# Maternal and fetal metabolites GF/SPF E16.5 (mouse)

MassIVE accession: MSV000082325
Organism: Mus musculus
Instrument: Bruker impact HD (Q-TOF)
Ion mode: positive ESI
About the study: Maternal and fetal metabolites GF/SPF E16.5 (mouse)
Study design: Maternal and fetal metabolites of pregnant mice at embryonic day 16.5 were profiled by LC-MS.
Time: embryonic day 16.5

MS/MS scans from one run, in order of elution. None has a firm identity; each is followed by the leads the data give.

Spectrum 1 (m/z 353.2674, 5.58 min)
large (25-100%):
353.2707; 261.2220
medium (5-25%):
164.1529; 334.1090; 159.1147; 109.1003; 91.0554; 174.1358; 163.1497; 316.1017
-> Low-mass fragments fit 109.1003 C8H13+. Candidate ion formulas, none certain: C21H37O4+ 0.41.

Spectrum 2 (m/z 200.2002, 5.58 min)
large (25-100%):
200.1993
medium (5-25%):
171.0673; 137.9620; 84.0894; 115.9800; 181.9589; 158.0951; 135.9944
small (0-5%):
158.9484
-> Best ion formula, uncertain: C12H26NO+.

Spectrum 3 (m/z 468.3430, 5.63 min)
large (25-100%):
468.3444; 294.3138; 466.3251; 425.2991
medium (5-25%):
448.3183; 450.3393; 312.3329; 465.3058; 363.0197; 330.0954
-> Candidate ion formulas, none certain: C23H51NO6P+ 0.19.

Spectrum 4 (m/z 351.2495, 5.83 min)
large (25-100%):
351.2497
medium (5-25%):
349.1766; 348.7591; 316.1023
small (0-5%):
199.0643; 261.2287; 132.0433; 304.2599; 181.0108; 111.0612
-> The ion is C19H36NaO4+. Another ion of the same compound would help confirm this.

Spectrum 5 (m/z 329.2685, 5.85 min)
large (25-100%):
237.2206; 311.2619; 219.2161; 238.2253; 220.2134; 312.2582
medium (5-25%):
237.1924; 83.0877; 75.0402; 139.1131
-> C19H37O4+; most likely C19H36O4 as [M+H]+. No structure assigned. Much of the strong signal is not assigned to this ion.

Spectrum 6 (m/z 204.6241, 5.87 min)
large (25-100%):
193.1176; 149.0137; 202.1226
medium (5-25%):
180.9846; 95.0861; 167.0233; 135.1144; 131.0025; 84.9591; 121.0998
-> Unassigned.

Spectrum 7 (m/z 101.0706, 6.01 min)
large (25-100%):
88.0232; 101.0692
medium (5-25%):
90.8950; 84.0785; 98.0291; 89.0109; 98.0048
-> Best ion formula, uncertain: C4H9N2O+. Much of the strong signal is not assigned to this ion.

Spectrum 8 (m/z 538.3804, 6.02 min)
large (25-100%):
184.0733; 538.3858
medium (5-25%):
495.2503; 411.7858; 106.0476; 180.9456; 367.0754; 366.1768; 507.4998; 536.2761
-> Unassigned.
